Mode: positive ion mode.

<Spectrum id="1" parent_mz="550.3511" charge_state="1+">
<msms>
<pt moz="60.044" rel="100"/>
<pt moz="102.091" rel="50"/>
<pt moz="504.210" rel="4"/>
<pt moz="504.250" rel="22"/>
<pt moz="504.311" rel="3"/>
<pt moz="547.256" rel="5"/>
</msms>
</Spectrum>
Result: Low-mass fragments fit 60.044 C2H6NO+. Formula candidates: C27H53NO8P+ (50% of fragment height). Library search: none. RT = 585 s

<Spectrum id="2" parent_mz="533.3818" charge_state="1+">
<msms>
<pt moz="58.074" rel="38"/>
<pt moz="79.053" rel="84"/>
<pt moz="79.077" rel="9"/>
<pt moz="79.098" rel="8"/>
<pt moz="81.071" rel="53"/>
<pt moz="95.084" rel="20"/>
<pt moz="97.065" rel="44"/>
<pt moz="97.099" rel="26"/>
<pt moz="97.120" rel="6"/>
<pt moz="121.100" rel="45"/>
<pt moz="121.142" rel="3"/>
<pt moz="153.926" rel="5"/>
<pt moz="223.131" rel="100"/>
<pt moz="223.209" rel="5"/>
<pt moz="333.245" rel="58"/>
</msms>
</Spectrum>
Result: Low-mass fragments fit 121.100 C9H13+, 97.065 C6H9O+, 79.053 C6H7+. Formula: undetermined. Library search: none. RT = 485 s

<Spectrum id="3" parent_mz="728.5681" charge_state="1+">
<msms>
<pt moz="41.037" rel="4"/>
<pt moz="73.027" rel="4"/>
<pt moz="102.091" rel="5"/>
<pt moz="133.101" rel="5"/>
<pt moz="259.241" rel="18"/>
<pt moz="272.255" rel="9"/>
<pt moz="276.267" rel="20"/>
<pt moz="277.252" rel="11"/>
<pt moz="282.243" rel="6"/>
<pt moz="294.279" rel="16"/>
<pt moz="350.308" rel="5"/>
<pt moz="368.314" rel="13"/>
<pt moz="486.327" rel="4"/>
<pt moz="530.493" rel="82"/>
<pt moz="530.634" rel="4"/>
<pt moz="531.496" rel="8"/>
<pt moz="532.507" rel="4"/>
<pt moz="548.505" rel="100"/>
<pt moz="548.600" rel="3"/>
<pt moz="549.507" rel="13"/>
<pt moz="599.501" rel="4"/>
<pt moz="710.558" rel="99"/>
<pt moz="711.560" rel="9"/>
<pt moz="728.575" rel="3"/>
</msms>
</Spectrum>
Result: C41H78NO9+; most likely C41H77NO9 as [M+H]+. No structure assigned. Likely class: Sphingolipids. Confidence 0.92. RT = 385 s.
Fragment ions: 102.091 C5H12NO+; 133.101 C10H13+; 259.241 C19H31+; 276.267 C19H34N+; 277.252 C19H33O+; 282.243 C17H32NO2+; 294.279 C19H36NO+; 368.314 C22H42NO3+; 530.493 C35H64NO2+; 532.507 C35H66NO2+; 548.505 C35H66NO3+; 710.558 C41H76NO8+ loss of H2O

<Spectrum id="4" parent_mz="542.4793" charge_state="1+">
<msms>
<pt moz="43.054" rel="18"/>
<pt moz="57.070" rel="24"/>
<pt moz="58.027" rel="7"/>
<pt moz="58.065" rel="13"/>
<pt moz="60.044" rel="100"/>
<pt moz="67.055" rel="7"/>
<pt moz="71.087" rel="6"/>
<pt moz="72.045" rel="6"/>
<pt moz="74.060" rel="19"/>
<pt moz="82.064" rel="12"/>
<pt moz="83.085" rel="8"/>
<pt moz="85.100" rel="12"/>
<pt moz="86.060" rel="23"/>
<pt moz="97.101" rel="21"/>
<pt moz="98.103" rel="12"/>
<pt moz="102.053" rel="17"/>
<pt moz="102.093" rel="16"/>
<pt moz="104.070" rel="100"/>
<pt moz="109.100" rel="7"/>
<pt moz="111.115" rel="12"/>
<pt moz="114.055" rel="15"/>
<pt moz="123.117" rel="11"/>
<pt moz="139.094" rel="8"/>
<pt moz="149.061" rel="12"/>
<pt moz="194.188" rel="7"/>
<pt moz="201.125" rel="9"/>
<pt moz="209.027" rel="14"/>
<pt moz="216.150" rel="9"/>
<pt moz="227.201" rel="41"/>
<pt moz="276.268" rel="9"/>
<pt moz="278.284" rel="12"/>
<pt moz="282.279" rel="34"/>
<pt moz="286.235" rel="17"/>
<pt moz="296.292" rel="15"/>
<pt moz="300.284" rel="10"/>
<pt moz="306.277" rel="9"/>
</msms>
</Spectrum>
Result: Best ion formula, uncertain: C32H64NO5+. This scan alone may not settle the call. Confidence 0.76. RT = 381 s.
Fragment ions: 43.054 C3H7+; 57.070 C4H9+; 58.065 C3H8N+; 60.044 C2H6NO+; 67.055 C5H7+; 72.045 C3H6NO+; 74.060 C3H8NO+; 82.064 C5H8N+; 83.085 C6H11+; 85.100 C6H13+; 86.060 C4H8NO+; 97.101 C7H13+; 104.070 C4H10NO2+; 114.055 C5H8NO2+; 123.117 C9H15+; 227.201 C14H27O2+; 276.268 C19H34N+; 278.284 C19H36N+; 282.279 C18H36NO+

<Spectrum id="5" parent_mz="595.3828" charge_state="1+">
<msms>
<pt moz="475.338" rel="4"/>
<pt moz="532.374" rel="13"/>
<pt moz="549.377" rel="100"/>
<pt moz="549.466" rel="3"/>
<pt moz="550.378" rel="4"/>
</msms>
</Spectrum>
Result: Mass differences fit CH2O2 to 549.377. Formula candidates: C32H52N4NaO5+ (66% of fragment height). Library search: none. RT = 477 s

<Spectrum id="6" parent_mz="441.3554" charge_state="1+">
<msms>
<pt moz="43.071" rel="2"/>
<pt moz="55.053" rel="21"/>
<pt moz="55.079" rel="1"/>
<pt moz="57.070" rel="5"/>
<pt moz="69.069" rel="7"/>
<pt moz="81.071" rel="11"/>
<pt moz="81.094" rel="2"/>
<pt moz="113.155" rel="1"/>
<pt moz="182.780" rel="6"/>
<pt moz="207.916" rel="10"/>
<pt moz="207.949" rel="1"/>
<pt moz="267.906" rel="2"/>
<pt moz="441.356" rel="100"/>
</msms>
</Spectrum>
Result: Low-mass fragments fit 69.069 C5H9+, 57.070 C4H9+, 55.053 C4H7+. Formula: undetermined. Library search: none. RT = 335 s

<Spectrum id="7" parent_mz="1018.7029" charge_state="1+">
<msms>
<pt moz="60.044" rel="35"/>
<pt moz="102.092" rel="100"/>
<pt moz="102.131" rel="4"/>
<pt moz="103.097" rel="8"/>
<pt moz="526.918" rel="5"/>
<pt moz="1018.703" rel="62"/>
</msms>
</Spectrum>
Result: Low-mass fragments fit 102.092 C5H12NO+, 60.044 C2H6NO+. Formula: undetermined. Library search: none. RT = 435 s

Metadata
Organism or sample type: Thapsia garganica
Preparation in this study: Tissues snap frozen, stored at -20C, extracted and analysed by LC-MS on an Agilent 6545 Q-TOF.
Project: Thapsia Chemical Defense
